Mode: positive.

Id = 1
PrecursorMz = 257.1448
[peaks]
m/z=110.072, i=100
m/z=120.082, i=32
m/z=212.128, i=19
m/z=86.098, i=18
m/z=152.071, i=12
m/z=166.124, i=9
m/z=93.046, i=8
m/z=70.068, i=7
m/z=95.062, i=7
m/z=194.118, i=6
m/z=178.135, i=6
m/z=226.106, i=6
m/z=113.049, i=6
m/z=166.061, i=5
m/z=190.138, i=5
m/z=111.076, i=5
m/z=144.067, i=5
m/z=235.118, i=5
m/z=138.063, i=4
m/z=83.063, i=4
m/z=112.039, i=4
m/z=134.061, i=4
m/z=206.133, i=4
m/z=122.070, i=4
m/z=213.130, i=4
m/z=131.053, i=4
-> Fragments with one fitting formula: 120.082 C8H10N+, 95.062 C5H7N2+, 86.098 C5H12N+. Possible markers: 120.082 (phenylalanine immonium), 86.098 (leucine or isoleucine immonium). No confident formula. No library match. It comes off at 3.3 min.

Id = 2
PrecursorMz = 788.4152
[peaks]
m/z=788.415, i=100, ann=C33H58N9O13+ precursor
m/z=675.332, i=6
m/z=771.388, i=5, ann=C33H55N8O13+
m/z=676.333, i=2
m/z=772.391, i=2
m/z=241.130, i=2
m/z=269.124, i=1
m/z=528.279, i=1
m/z=658.310, i=1
m/z=657.322, i=1
m/z=511.255, i=1
m/z=286.150, i=1
m/z=243.135, i=1
m/z=157.109, i=1, ann=C6H13N4O+
m/z=227.104, i=1
m/z=640.296, i=1
m/z=372.178, i=1
m/z=773.393, i=1
m/z=483.255, i=1
-> Best ion formula, uncertain: C33H58N9O13+. Estimated probability 0.59. It comes off at 3.4 min.

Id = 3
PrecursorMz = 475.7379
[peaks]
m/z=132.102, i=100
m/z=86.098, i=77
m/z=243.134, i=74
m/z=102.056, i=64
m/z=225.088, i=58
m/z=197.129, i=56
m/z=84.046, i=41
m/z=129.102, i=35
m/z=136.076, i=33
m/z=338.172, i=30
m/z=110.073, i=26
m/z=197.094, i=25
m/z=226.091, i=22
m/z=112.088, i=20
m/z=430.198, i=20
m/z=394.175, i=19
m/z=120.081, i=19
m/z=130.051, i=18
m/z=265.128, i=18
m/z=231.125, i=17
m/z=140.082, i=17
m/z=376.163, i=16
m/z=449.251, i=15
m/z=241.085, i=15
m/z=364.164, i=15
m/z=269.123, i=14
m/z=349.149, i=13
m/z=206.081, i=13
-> Fragments with one fitting formula: 120.081 C8H10N+, 102.056 C4H8NO2+, 86.098 C5H12N+. Possible markers: 120.081 (phenylalanine immonium), 86.098 (leucine or isoleucine immonium). No confident formula. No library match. It comes off at 3.4 min.

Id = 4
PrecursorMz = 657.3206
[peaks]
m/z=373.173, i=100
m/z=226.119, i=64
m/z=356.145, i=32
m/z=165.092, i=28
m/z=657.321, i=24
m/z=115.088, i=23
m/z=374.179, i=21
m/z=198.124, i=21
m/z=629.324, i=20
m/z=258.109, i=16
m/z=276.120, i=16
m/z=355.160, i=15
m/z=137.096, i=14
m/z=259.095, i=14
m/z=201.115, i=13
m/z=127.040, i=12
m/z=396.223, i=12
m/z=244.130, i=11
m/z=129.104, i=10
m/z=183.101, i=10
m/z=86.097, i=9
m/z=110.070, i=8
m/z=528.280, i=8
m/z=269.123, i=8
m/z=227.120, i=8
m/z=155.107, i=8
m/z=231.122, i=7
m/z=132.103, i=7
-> Losses from the precursor: CO to 629.324. Fragments with one fitting formula: 129.104 C6H13N2O+, 115.088 C5H11N2O+, 86.097 C5H12N+. Tentative formulas, best first: C27H45N8O11+, score 0.20. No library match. It comes off at 3.4 min.

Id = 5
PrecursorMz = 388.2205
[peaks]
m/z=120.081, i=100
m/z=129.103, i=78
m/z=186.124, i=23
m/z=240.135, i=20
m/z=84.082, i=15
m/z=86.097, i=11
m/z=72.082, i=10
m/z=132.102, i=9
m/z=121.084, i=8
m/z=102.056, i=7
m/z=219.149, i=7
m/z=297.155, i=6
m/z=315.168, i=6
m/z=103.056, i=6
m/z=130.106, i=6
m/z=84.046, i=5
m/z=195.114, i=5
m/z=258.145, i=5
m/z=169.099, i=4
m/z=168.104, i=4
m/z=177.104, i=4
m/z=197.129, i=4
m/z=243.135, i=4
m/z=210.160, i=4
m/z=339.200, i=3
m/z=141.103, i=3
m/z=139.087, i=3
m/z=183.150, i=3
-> Fragments with one fitting formula: 120.081 C8H10N+, 102.056 C4H8NO2+, 86.097 C5H12N+, 84.082 C5H10N+, 84.046 C4H6NO+, 72.082 C4H10N+. Possible markers: 120.081 (phenylalanine immonium), 84.082 (lysine or pipecolate immonium). No confident formula. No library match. It comes off at 3.4 min.

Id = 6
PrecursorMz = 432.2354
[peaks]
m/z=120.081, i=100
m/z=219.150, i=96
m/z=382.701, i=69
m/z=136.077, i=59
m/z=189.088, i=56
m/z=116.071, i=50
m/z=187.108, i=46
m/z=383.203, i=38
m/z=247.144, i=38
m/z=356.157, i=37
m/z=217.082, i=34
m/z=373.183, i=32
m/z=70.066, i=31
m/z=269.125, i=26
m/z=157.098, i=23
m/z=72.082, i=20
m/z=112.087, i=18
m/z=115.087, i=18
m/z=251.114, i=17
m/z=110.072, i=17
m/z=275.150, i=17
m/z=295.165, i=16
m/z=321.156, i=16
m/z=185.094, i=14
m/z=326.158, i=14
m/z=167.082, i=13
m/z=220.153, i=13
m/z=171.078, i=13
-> Fragments with one fitting formula: 116.071 C5H10NO2+, 115.087 C5H11N2O+, 72.082 C4H10N+, 70.066 C4H8N+. Possible markers: 70.066 (proline immonium). No confident formula. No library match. It comes off at 3.4 min.

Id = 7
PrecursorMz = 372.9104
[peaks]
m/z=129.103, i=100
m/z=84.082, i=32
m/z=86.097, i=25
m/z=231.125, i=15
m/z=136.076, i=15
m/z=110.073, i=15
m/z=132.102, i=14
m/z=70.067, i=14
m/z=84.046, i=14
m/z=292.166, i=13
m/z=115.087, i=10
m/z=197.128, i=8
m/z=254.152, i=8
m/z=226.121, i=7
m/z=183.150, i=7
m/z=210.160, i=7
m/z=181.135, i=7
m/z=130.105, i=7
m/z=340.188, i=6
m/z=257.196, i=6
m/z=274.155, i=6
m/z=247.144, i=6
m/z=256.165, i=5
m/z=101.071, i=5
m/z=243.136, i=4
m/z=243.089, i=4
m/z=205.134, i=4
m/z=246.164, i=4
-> Fragments with one fitting formula: 115.087 C5H11N2O+, 86.097 C5H12N+, 84.082 C5H10N+, 84.046 C4H6NO+. Possible markers: 86.097 (leucine or isoleucine immonium), 84.082 (lysine or pipecolate immonium). No confident formula. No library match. It comes off at 3.4 min.

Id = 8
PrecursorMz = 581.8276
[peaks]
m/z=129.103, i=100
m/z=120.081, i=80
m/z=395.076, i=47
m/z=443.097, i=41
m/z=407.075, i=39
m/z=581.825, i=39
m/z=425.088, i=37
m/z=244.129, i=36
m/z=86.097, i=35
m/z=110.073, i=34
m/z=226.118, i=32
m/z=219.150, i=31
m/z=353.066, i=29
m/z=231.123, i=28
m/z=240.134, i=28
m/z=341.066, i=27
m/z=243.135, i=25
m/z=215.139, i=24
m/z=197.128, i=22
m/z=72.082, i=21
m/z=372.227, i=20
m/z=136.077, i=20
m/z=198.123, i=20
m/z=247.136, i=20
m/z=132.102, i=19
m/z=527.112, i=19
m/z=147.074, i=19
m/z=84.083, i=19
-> Fragments with one fitting formula: 120.081 C8H10N+, 86.097 C5H12N+, 72.082 C4H10N+. Possible markers: 120.081 (phenylalanine immonium), 86.097 (leucine or isoleucine immonium). No confident formula. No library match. It comes off at 3.4 min.

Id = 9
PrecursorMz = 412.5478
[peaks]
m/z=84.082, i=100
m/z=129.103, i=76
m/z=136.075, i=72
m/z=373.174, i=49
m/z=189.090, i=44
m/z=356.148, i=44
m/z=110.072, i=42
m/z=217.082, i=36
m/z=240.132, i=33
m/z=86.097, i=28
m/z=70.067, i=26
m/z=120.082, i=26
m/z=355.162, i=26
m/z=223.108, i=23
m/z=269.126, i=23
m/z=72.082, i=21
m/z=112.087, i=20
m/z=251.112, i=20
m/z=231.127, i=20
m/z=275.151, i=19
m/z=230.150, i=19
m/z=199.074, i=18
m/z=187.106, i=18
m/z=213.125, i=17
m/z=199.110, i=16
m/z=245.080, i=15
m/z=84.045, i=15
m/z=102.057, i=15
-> Fragments with one fitting formula: 120.082 C8H10N+, 102.057 C4H8NO2+, 86.097 C5H12N+, 84.082 C5H10N+, 84.045 C4H6NO+, 72.082 C4H10N+. Possible markers: 120.082 (phenylalanine immonium), 86.097 (leucine or isoleucine immonium), 84.082 (lysine or pipecolate immonium). No confident formula. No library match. It comes off at 3.4 min.

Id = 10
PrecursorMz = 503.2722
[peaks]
m/z=243.134, i=100, ann=C11H19N2O4+
m/z=215.140, i=58, ann=C10H19N2O3+
m/z=197.129, i=27, ann=C10H17N2O2+
m/z=132.103, i=25, ann=C6H14NO2+
m/z=86.098, i=23, ann=C5H12N+
m/z=244.137, i=14
m/z=231.099, i=13, ann=C9H15N2O5+
m/z=102.056, i=13, ann=C4H8NO2+
m/z=372.178, i=12, ann=C16H26N3O7+
m/z=259.093, i=12, ann=C10H15N2O6+
m/z=261.145, i=9, ann=C11H21N2O5+
m/z=241.082, i=9, ann=C10H13N2O5+
m/z=279.134, i=8, ann=C14H19N2O4+
m/z=216.143, i=7
m/z=213.087, i=6, ann=C9H13N2O4+
m/z=84.045, i=4, ann=C4H6NO+
m/z=354.168, i=4
m/z=225.124, i=4
m/z=198.132, i=4
m/z=390.189, i=3
m/z=167.082, i=3
m/z=195.076, i=3
m/z=129.103, i=3
m/z=373.182, i=2
m/z=133.105, i=2
m/z=226.156, i=2
m/z=230.144, i=2
-> [M+H]+ of C22H38N4O9; a weak lead is CC(C)CC(N)C(=O)NC(CCC(=O)O)C(=O)NC(CCC(=O)O)C(=O)NC(CC(C)C)C(=O)O or something close to it. Estimated probability 0.52. It comes off at 3.4 min.
Structure candidates for C22H38N4O9 [M+H]+, most likely first: CC(C)CC(N)C(=O)NC(CCC(=O)O)C(=O)NC(CCC(=O)O)C(=O)NC(CC(C)C)C(=O)O 0.34 | something else 0.66

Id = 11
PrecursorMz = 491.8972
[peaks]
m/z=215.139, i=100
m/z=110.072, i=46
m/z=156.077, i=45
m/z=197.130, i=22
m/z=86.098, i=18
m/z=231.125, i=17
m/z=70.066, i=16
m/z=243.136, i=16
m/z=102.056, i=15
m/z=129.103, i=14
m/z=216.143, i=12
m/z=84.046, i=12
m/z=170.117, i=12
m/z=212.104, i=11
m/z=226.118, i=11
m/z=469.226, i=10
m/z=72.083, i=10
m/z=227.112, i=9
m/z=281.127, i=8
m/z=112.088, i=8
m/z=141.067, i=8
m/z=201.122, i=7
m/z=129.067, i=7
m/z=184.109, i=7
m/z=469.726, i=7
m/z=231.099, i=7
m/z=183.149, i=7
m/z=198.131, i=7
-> Fragments with one fitting formula: 102.056 C4H8NO2+, 86.098 C5H12N+, 84.046 C4H6NO+, 70.066 C4H8N+. Possible markers: 86.098 (leucine or isoleucine immonium), 70.066 (proline immonium). No confident formula. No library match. It comes off at 3.4 min.

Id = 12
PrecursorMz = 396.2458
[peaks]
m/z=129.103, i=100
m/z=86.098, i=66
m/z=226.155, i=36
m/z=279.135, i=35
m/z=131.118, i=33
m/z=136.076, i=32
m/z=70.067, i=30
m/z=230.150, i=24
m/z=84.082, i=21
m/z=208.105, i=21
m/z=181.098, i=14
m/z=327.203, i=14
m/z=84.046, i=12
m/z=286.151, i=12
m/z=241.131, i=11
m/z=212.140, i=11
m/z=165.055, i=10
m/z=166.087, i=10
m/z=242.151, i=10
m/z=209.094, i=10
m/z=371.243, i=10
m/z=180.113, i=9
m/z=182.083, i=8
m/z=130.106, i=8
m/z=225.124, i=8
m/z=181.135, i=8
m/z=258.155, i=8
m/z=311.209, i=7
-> Fragments with one fitting formula: 86.098 C5H12N+, 84.082 C5H10N+, 84.046 C4H6NO+, 70.067 C4H8N+. Possible markers: 86.098 (leucine or isoleucine immonium), 84.082 (lysine or pipecolate immonium), 70.067 (proline immonium). No confident formula. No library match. It comes off at 3.4 min.

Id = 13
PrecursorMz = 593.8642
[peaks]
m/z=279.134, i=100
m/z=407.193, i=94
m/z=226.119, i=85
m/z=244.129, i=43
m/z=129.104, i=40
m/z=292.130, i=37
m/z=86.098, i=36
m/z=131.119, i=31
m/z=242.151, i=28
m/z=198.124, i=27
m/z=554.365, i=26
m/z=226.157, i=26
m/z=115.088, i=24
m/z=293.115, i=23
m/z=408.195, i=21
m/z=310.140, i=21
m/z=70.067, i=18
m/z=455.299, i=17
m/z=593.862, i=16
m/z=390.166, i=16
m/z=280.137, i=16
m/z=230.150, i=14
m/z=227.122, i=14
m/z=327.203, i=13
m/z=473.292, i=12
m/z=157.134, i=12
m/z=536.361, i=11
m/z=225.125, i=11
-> Fragments with one fitting formula: 129.104 C6H13N2O+, 115.088 C5H11N2O+. No confident formula. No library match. It comes off at 3.4 min.

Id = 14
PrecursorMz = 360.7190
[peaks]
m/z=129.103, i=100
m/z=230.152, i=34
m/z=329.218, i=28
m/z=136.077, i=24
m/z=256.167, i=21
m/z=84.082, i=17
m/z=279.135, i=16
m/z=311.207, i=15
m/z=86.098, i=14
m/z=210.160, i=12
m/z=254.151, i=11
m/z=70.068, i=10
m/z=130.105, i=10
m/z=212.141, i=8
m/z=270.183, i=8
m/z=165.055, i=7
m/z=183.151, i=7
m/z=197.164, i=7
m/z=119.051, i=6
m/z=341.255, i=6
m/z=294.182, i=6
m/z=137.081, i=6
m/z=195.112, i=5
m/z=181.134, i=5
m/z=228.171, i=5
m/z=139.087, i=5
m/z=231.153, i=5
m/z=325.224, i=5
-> Fragments with one fitting formula: 86.098 C5H12N+, 84.082 C5H10N+. Possible markers: 84.082 (lysine or pipecolate immonium). No confident formula. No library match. It comes off at 3.4 min.

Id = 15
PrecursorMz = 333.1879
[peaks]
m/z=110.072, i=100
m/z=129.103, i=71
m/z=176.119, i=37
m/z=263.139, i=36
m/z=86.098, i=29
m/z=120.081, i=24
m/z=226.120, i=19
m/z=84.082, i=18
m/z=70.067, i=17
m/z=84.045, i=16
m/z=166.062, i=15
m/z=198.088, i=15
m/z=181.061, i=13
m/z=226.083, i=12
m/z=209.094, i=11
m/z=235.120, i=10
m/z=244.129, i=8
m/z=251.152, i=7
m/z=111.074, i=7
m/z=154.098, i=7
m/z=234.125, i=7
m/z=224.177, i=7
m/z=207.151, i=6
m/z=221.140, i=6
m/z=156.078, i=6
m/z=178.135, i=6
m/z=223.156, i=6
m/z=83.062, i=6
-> Fragments with one fitting formula: 120.081 C8H10N+, 86.098 C5H12N+, 84.082 C5H10N+, 84.045 C4H6NO+, 83.062 C4H7N2+, 70.067 C4H8N+. Possible markers: 120.081 (phenylalanine immonium), 86.098 (leucine or isoleucine immonium), 84.082 (lysine or pipecolate immonium). No confident formula. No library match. It comes off at 3.5 min.

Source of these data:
Source given for the study: food metagenome
Mass spectrometer: maXis
Preparation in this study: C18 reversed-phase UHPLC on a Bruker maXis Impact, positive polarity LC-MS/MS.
Study design: A test dataset of diverse food samples (plant, meat, dairy, fish, processed foods) analysed by untargeted LC-MS/MS for a food ontology and metabolomics workshop. Each run is a different food item; no experimental intervention is designed.
Method: maXis Impact C18 RP-UHPLC positive mode
Setting: food
Material: home made stuffed peppers (cumin, salt, pepper, creamcheese, chedar cheese, mozerella cheese, bacon, jalipino peppers)
Data set: GFOP CMI workshop test data
Tags: CMI workshop
MassIVE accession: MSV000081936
